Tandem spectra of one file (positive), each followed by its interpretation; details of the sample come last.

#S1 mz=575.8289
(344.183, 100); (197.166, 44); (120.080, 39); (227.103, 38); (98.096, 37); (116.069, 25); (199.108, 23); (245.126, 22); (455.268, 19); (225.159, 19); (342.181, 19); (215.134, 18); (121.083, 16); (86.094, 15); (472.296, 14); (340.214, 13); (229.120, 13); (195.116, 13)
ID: Low-mass fragments fit 120.080 C8H10N+, 116.069 C5H10NO2+, 98.096 C6H12N+. RT = 3.0 min

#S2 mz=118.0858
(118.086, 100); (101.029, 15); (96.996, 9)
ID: Best ion formula, uncertain: C5H12NO2+. A better scan would help confirm this. RT = 3.3 min

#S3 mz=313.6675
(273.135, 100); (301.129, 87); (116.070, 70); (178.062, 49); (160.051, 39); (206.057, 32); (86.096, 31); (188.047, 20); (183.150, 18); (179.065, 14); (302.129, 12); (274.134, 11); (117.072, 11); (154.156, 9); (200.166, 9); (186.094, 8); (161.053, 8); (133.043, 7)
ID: Low-mass fragments fit 86.096 C5H12N+. RT = 3.1 min

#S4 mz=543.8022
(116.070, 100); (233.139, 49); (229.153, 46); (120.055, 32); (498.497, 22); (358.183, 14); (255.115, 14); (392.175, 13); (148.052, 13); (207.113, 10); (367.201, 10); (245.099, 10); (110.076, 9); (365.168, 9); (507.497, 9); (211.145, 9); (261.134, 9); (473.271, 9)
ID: Low-mass fragments fit 116.070 C5H10NO2+. RT = 3.0 min

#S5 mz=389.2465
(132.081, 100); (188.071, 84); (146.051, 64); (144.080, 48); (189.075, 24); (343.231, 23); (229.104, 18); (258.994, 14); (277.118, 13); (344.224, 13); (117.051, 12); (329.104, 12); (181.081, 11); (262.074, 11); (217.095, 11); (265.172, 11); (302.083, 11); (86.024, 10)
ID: Losses from the precursor: CH3NO to 344.224. Low-mass fragments fit 144.080 C10H10N+, 132.081 C9H10N+, 86.024 C3H4NO2+. RT = 3.4 min

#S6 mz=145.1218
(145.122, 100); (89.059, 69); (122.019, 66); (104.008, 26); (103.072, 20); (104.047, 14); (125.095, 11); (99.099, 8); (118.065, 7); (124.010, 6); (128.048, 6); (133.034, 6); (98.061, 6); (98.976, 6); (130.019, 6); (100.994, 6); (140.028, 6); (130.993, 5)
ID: The ion is C8H17O2+. A better scan would help confirm this. RT = 3.5 min

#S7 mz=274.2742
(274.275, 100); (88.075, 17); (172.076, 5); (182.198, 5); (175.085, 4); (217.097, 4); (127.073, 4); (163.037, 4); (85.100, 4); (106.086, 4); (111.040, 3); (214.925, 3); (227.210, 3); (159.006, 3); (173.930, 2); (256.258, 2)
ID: The ion is C16H36NO2+. RT = 3.3 min

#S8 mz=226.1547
(226.155, 100) (precursor); (142.085, 12) (C7H12NO2+ loss of C4H8N2); (166.132, 9) (C9H16N3+ loss of C2H4O2); (125.106, 9) (C7H13N2+); (154.132, 4) (C8H16N3+ loss of C3H4O2); (137.104, 3); (182.168, 2); (184.970, 2); (116.067, 2); (127.962, 2); (186.093, 2); (142.061, 2) (C5H8N3O2+ loss of C6H12); (154.105, 2); (98.095, 2); (97.077, 1); (123.092, 1) (C7H11N2+); (151.088, 1); (139.141, 1)
ID: Likely formula C11H19N3O2 ([M+H]+, ion C11H20N3O2+). RT = 3.2 min

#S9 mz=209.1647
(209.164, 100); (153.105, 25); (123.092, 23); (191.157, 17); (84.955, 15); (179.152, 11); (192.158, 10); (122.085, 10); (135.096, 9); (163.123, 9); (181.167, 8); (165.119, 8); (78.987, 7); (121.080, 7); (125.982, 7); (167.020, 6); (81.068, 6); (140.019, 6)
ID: Likely formula C12H20N2O ([M+H]+, ion C12H21N2O+). RT = 3.1 min

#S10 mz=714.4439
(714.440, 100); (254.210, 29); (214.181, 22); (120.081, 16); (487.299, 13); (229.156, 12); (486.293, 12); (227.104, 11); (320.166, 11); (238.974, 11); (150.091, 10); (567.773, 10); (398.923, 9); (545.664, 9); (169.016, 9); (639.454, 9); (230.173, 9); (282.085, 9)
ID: Low-mass fragments fit 120.081 C8H10N+. RT = 3.5 min

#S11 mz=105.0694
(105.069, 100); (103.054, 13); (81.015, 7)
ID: The ion is C8H9+. A better scan would help confirm this. RT = 3.7 min

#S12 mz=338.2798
(338.280, 100) (precursor); (226.155, 17) (C11H20N3O2+); (166.134, 3) (C9H16N3+); (142.086, 2) (C7H12NO2+); (227.157, 2); (116.070, 2) (C5H10NO2+); (125.109, 1); (154.133, 1) (C8H16N3+); (228.194, 1) (C13H26NO2+)
ID: Best ion formula, uncertain: C19H36N3O2+. RT = 3.2 min

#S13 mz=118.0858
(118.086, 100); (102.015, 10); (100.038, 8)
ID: Best ion formula, uncertain: C5H12NO2+. A better scan would help confirm this. RT = 3.1 min

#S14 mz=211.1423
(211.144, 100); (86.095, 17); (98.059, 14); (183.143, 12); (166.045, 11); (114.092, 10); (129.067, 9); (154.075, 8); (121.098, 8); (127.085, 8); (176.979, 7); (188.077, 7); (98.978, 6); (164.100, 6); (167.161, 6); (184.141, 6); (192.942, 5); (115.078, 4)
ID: The ion is C11H19N2O2+. A better scan would help confirm this. RT = 3.1 min

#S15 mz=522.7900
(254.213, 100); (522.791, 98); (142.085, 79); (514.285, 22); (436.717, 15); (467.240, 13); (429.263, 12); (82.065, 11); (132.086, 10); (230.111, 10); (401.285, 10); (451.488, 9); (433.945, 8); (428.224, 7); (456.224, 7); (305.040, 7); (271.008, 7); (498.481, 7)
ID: Low-mass fragments fit 82.065 C5H8N+. RT = 3.3 min

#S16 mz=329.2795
(240.232, 100) (C15H30NO+ loss of C3H7NO2); (329.281, 77); (241.239, 20); (183.172, 11); (85.100, 8) (C6H13+); (123.117, 7) (C9H15+); (130.090, 6); (277.217, 6); (209.009, 5); (269.246, 5) (C17H33O2+ loss of CH4N2O); (102.055, 5) (C4H8NO2+); (123.083, 5); (193.091, 5); (237.096, 5); (246.961, 5); (327.277, 5); (109.101, 5) (C8H13+); (114.987, 5)
ID: Likely formula C18H36N2O3 ([M+H]+, ion C18H37N2O3+). RT = 3.3 min.
Candidates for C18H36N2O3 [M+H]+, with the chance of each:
[3-(dodecanoylamino)propyl-dimethylazaniumyl]formate, CCCCCCCCCCCC(=O)NCCC[N+](C)(C)C(=O)[O-], p=21%
not listed, p=79%

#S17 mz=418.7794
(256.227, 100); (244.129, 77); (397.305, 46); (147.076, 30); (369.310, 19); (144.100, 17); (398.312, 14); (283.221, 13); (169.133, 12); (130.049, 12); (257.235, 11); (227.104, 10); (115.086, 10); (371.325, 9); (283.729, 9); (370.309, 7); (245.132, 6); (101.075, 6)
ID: Low-mass fragments fit 130.049 C5H8NO3+, 115.086 C5H11N2O+. RT = 3.3 min

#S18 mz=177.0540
(149.023, 100) (C8H5O3+ loss of C2H4); (131.002, 12); (80.994, 10); (150.029, 10); (174.059, 8); (154.011, 7); (166.022, 7); (167.052, 7); (153.980, 7); (121.030, 6); (145.049, 4)
ID: Likely formula C10H8O3 ([M+H]+, ion C10H9O3+). RT = 3.5 min.
Candidates, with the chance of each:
Monoethyl phthalate, CCOC(=O)c1ccccc1C(=O)O as [M+H-H2O]+, p=16%
spiro[1,3-benzodioxine-2,1'-cyclopropane]-4-one, O=C1OC2(CC2)Oc2ccccc21 as [M+H]+, p=8%
phenoxymethyl prop-2-ynoate, C#CC(=O)OCOc1ccccc1 as [M+H]+, p=4%
not listed, p=72%

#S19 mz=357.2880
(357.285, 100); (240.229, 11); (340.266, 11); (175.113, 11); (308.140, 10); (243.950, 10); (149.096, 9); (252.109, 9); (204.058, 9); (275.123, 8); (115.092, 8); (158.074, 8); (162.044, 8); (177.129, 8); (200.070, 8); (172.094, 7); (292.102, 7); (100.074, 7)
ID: Best ion formula, uncertain: C18H37N4O3+. A better scan would help confirm this. RT = 3.3 min

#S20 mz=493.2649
(279.134, 100) (C14H19N2O4+); (194.117, 73) (C11H16NO2+); (223.144, 64) (C12H19N2O2+); (376.186, 38) (C19H26N3O5+); (493.267, 30) (precursor); (280.138, 24); (348.194, 21) (C23H26NO2+); (447.259, 20) (C23H35N4O5+ loss of CH2O2); (269.150, 18) (C13H21N2O4+); (251.141, 18) (C18H19O+); (215.141, 18); (224.148, 9); (195.120, 9); (124.077, 7); (349.193, 6) (C15H29N2O7+); (377.189, 5); (116.067, 5); (475.257, 5) (C24H35N4O6+ loss of H2O)
ID: Likely formula C24H36N4O7 ([M+H]+, ion C24H37N4O7+). RT = 3.0 min

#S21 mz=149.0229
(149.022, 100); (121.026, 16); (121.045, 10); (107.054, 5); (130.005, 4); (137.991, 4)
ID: The ion is C8H5O3+. A better scan would help confirm this. RT = 3.5 min

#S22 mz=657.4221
(254.212, 100) (C15H28NO2+); (657.421, 87) (precursor); (429.276, 60); (142.086, 50) (C7H12NO2+); (401.283, 25) (C29H37O+); (430.273, 16) (C26H38O5+•); (255.211, 12) (C19H27+); (229.152, 10) (C11H21N2O3+); (402.282, 9) (C21H40NO6+); (143.091, 7); (245.126, 6) (C14H17N2O2+)
ID: Best ion formula, uncertain: C36H57N4O7+. RT = 3.7 min

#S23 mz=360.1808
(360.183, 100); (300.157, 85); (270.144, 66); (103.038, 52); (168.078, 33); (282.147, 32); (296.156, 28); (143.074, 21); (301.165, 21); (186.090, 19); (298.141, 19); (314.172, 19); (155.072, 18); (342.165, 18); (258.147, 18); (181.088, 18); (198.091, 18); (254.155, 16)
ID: Losses from the precursor: CH2O2 to 314.172, C2H4O2 to 300.157. Low-mass fragments fit 103.038 C4H7O3+. RT = 3.2 min

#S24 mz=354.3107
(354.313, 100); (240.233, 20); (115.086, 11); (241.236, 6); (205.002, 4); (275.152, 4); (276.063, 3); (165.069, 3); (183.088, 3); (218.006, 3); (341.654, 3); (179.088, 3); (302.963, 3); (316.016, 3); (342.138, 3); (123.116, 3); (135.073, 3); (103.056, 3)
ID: Low-mass fragments fit 123.116 C9H15+, 115.086 C5H11N2O+. RT = 3.4 min

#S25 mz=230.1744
(132.101, 100) (C6H14NO2+ loss of C6H10O); (86.097, 75) (C5H12N+); (184.167, 22); (224.074, 14); (181.097, 14); (142.998, 12); (125.068, 10); (165.116, 10); (230.173, 10) (precursor); (201.005, 10); (99.078, 9); (183.172, 8); (84.962, 8); (192.055, 7)
ID: Likely formula C12H23NO3 ([M+H]+, ion C12H24NO3+). A better scan would help confirm this. RT = 3.2 min

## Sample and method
Species named by the depositors: Homo sapiens
Instrument: maXis
Sample: strain: Gardnerella vaginalis JCP8017A; method: C18 reverse phase, positive ESI, maXis Impact HD; material: culture supernatant; extract: SPE, 100% methanol elution; setting: anaerobic; medium: tryptic soy broth
Project: HMP cultures full set
Tags: bacteria, cultures, gut
